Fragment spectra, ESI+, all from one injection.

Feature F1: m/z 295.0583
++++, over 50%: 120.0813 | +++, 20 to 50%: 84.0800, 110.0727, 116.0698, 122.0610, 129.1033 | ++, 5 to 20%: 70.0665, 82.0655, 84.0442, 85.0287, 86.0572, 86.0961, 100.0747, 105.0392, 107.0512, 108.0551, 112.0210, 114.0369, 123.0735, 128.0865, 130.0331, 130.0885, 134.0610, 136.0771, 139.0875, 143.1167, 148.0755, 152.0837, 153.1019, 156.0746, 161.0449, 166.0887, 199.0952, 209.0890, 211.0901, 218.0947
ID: By mass alone: 120.0813 C8H10N+, 108.0551 C5H6N3+, 86.0961 C5H12N+, 85.0287 C4H5O2+, 84.0442 C4H6NO+, 82.0655 C5H8N+. Commonly read as 120.0813 (phenylalanine immonium), 84.0442 (glutamate or glutamine fragment), though other structures fit. Formula: undetermined. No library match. RT = 3.0 min

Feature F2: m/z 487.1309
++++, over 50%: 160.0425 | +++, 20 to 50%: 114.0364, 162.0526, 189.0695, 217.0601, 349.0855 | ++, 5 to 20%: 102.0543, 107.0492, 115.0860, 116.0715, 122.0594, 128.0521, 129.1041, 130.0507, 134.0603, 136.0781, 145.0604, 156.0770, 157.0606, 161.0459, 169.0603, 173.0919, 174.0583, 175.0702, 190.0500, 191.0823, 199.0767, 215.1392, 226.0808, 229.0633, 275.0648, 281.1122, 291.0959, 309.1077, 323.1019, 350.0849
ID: By mass alone: 173.0919 C7H13N2O3+, 169.0603 C7H9N2O3+, 157.0606 C6H9N2O3+, 156.0770 C6H10N3O2+, 145.0604 C5H9N2O3+, 115.0860 C5H11N2O+, 107.0492 C7H7O+. Formula: undetermined. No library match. RT = 3.1 min

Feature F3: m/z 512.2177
++++, over 50%: 160.0424 [C6H10NO2S+], 217.0613 [C11H9N2O3+], 290.1501 [C15H20N3O3+], 332.0597, 336.1558 [C16H22N3O5+], 349.0853 [C16H17N2O5S+] | +++, 20 to 50%: 84.0816 [C5H10N+], 130.0865 [C6H12NO2+], 147.1122 [C6H15N2O2+], 162.0545 [C9H8NO2+], 189.0688 [C7H13N2O2S+], 272.1389, 283.1083, 308.1609 [C15H22N3O4+], 323.1073 [C15H19N2O4S+], 346.1394, 363.1651 | ++, 5 to 20%: 114.0377 [C5H8NS+], 122.0598 [C7H8NO+], 134.0588, 136.0746 [C6H8N4+•], 141.1022 [C7H13N2O+], 156.0775 [C6H10N3O2+], 174.0591 [C7H12NO2S+], 185.0934, 191.0827, 218.0673, 245.1280 [C14H17N2O2+], 275.0795, 291.1541, 333.0587, 337.1600, 350.0879, 351.1540, 364.1696, 495.1914 [C22H31N4O7S+]
ID: [M+H]+ of C22H33N5O7S; a weak lead is amoxicilloyl-lysine, CC1(C)SC(C(NC(=O)C(N)c2ccc(O)cc2)C(=O)NCCCCC(N)C(=O)O)NC1C(=O)O or something close to it. RT = 3.0 min.
Structure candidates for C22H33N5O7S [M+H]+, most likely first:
amoxicilloyl-lysine, CC1(C)SC(C(NC(=O)C(N)c2ccc(O)cc2)C(=O)NCCCCC(N)C(=O)O)NC1C(=O)O: 63%
other: 37%

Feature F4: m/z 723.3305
++++, over 50%: 553.2618 [C24H37N6O9+], 723.3319 [C31H47N8O12+ (precursor)] | +++, 20 to 50%: 171.0771 [C7H11N2O3+], 268.1288 [C12H18N3O4+], 286.1395 [C12H20N3O5+], 554.2676 | ++, 5 to 20%: 126.0555 [C6H8NO2+], 138.0544 [C7H8NO2+], 143.0819 [C6H11N2O2+], 155.0823 [C7H11N2O2+], 168.0650 [C8H10NO3+], 172.0779, 186.0777 [C9H8N5+], 189.0863 [C7H13N2O4+], 204.0873, 323.1057, 381.1765, 438.1967, 439.2018, 456.2083, 535.2557, 555.2669, 610.2864 | +, up to 5%: 127.0867 [C6H11N2O+], 165.1029, 269.1262, 287.1395, 324.1089, 340.1299, 349.0855, 382.1867, 420.1889 [C19H26N5O6+], 457.2097, 536.2545, 611.2874, 648.2998
ID: Tentative composition C31H47N8O12+. RT = 3.0 min.
Structure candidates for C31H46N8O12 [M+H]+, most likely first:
O=C(O)CNC(=O)C1CC(O)CN1C(=O)C1CCCN1C(=O)CNC(=O)C1CC(O)CN1C(=O)C1CCCN1C(=O)CNC(=O)C1CC(O)CN1 (in silico): 11%
other: 89%

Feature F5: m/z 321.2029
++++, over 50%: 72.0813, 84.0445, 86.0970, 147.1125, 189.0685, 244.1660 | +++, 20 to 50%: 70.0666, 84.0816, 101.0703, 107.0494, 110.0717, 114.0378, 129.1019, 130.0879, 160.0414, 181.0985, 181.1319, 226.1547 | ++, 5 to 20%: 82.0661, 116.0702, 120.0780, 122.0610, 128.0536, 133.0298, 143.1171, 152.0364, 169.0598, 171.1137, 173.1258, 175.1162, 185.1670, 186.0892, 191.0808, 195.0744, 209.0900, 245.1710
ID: By mass alone: 147.1125 C6H15N2O2+, 116.0702 C5H10NO2+, 107.0494 C7H7O+, 101.0703 C4H9N2O+, 86.0970 C5H12N+, 84.0445 C4H6NO+, 72.0813 C4H10N+. Commonly read as 86.0970 (leucine or isoleucine immonium), 84.0445 (glutamate or glutamine fragment), though other structures fit. Formula: undetermined. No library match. RT = 3.1 min

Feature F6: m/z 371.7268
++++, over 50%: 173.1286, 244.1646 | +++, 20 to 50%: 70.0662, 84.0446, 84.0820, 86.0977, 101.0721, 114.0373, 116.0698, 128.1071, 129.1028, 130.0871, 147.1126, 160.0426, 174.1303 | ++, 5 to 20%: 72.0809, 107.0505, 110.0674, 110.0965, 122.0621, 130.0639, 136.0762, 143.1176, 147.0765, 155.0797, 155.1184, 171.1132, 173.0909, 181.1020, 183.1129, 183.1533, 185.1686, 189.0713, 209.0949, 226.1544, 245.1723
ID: By mass alone: 171.1132 C8H15N2O2+, 155.1184 C8H15N2O+, 147.1126 C6H15N2O2+, 147.0765 C5H11N2O3+, 136.0762 C8H10NO+, 129.1028 C6H13N2O+, 128.1071 C7H14NO+, 110.0965 C7H12N+, 84.0446 C4H6NO+, 72.0809 C4H10N+. Commonly read as 136.0762 (tyrosine immonium), 84.0446 (glutamate or glutamine fragment), though other structures fit. Formula: undetermined. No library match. RT = 3.2 min

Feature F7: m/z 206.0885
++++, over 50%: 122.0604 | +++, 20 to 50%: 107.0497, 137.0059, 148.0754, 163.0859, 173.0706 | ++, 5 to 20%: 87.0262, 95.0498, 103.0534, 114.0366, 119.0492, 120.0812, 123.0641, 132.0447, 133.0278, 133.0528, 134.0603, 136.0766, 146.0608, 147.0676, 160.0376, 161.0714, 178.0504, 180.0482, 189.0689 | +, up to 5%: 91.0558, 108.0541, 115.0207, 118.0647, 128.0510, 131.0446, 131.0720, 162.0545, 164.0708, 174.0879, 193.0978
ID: By mass alone: 122.0604 C7H8NO+. Formula: undetermined. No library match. RT = 3.1 min

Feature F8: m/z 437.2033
++++, over 50%: 120.0804 [C8H10N+], 160.0433, 195.0773 [C9H11N2O3+], 223.0743 [C13H9N3O+•] | +++, 20 to 50%: 70.0646 [C4H8N+], 107.0500 [C7H7O+], 110.0725, 114.0380, 116.0708 [C5H10NO2+], 122.0602 [C7H8NO+], 129.1027 [C6H13N2O+], 133.0285 [C8H5O2+], 136.0766 [C8H10NO+], 155.0820 [C7H11N2O2+], 155.1190, 162.0551 [C9H8NO2+], 173.0911, 189.0680, 217.0612 [C11H9N2O3+], 224.0755, 239.0703 [C15H11O3+], 269.0799, 323.1059, 349.0857 | ++, 5 to 20%: 156.0753, 157.0972 [C7H13N2O2+], 185.0581 [C10H7N3O+•], 241.0837 [C13H11N3O2+•], 243.0440, 251.0716, 261.0878 [C13H13N2O4+], 270.1049, 279.0991, 293.0801 [C18H13O4+], 295.0925 [C13H15N2O6+], 297.0743
ID: Tentative composition C20H29N4O7+. This scan alone may not settle the call. RT = 3.3 min

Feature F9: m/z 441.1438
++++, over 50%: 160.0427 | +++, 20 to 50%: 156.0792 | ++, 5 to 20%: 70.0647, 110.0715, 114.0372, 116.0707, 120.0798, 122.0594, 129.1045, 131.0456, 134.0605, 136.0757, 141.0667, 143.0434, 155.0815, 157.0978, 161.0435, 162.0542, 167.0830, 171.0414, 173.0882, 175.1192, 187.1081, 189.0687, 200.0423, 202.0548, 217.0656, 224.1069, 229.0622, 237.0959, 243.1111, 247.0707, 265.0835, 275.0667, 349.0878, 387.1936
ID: By mass alone: 157.0978 C7H13N2O2+, 155.0815 C7H11N2O2+, 136.0757 C8H10NO+, 116.0707 C5H10NO2+, 110.0715 C5H8N3+, 70.0647 C4H8N+. Formula: undetermined. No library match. RT = 3.0 min

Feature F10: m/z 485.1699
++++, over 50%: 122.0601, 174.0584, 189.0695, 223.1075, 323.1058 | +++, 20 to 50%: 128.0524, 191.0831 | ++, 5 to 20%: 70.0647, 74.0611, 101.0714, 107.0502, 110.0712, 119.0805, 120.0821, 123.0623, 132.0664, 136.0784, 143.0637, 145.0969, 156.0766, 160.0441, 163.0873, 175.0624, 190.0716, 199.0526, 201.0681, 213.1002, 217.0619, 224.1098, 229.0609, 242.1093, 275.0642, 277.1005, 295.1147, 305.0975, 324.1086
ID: By mass alone: 156.0766 C6H10N3O2+, 145.0969 C6H13N2O2+, 122.0601 C7H8NO+, 110.0712 C5H8N3+, 101.0714 C4H9N2O+, 70.0647 C4H8N+. Formula: undetermined. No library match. RT = 3.0 min

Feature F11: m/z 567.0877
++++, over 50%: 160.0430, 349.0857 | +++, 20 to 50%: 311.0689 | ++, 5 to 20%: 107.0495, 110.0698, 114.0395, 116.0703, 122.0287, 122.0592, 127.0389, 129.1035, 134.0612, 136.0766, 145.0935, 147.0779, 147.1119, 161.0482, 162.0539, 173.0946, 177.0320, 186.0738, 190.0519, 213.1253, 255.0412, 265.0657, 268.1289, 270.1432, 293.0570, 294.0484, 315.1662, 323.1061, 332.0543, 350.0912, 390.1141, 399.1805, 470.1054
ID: By mass alone: 127.0389 C6H7O3+, 116.0703 C5H10NO2+, 107.0495 C7H7O+. Formula: undetermined. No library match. RT = 3.1 min

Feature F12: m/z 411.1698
++++, over 50%: 122.0604 [C7H8NO+], 174.0584 [C7H12NO2S+], 189.0692, 193.0974 [C10H13N2O2+], 323.1059 [C15H19N2O4S+] | +++, 20 to 50%: 128.0524 [C6H10NS+], 191.0836 | ++, 5 to 20%: 100.0393 [C4H6NO2+], 107.0492 [C7H7O+], 110.0709 [C5H8N3+], 120.0849 [C5H14NS+], 123.0622, 126.0376 [C6H8NS+], 129.1019 [C6H13N2O+], 136.0746, 160.0434 [C6H10NO2S+], 163.0867 [C9H11N2O+], 175.0587, 176.0551 [C6H10NO5+], 190.0723, 194.0981, 229.0657, 277.1031, 295.1111 [C14H19N2O3S+], 305.0953 [C15H17N2O3S+], 324.1113 | +, up to 5%: 114.0376 [C5H8NS+], 116.0694, 133.0306, 143.0657, 146.0652, 156.0789, 185.0925, 201.0704 [C16H9+], 213.1202, 340.1322 [C15H22N3O4S+]
ID: Tentative composition C18H27N4O5S+. RT = 2.9 min.
Structure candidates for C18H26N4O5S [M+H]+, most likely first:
CC(N)C(=O)NC(C(=O)NCC1NC(C(=O)O)C(C)(C)S1)c1ccc(O)cc1 (in silico): 11%
other: 89%

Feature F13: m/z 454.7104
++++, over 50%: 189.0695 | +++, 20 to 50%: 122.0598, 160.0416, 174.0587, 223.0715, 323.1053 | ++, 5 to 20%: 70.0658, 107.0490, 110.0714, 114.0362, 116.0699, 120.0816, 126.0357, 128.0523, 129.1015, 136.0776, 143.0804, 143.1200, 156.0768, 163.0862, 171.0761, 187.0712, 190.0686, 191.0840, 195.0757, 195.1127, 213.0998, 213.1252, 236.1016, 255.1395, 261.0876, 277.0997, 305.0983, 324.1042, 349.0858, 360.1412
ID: By mass alone: 171.0761 C7H11N2O3+, 156.0768 C6H10N3O2+, 110.0714 C5H8N3+, 107.0490 C7H7O+, 70.0658 C4H8N+. Formula: undetermined. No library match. RT = 3.1 min

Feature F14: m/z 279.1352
++++, over 50%: 120.0810 [C8H10N+], 136.0760 [C8H10NO+] | +++, 20 to 50%: 91.0544 [C7H7+], 116.0709 [C5H10NO2+], 119.0492 [C8H7O+], 132.0662 [C5H10NO3+] | ++, 5 to 20%: 70.0649 [C4H8N+], 86.0604 [C4H8NO+], 103.0542 [C8H7+], 121.0838, 122.0612, 137.0789 | +, up to 5%: 118.0642, 133.0694, 148.0750 [C9H10NO+]
ID: [M+H]+ of C14H18N2O4; a weak lead is tyrosyl-proline, NC(Cc1ccc(O)cc1)C(=O)N1CCCC1C(=O)O or something close to it. Class: Carboxylic acids and derivatives. RT = 3.0 min.
Structure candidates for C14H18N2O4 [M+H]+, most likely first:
tyrosyl-proline, NC(Cc1ccc(O)cc1)C(=O)N1CCCC1C(=O)O: 55%
NC(Cc1ccccc1)C(=O)N1CC(O)CC1C(=O)O: 4%
other: 41%

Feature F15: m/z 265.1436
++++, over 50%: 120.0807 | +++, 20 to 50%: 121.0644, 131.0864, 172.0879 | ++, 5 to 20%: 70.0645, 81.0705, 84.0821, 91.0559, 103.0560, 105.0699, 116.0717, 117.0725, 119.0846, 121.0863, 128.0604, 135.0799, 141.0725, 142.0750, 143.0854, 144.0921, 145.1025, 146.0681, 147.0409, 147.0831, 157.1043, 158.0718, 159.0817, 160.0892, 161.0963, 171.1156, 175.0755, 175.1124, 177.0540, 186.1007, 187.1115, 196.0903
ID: Losses from the precursor: C6H10O4 to 119.0846. By mass alone: 143.0854 C11H11+, 120.0807 C8H10N+, 105.0699 C8H9+, 81.0705 C6H9+, 70.0645 C4H8N+. Commonly read as 120.0807 (phenylalanine immonium), though other structures fit. Formula: undetermined. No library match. RT = 3.3 min

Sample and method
Source: Acinonyx jubatus
Acquired on: maXis
Material: feces
Method: C18 positive ESI maXis
Treatment: original diet (Special Beef)
Health: healthy
Title: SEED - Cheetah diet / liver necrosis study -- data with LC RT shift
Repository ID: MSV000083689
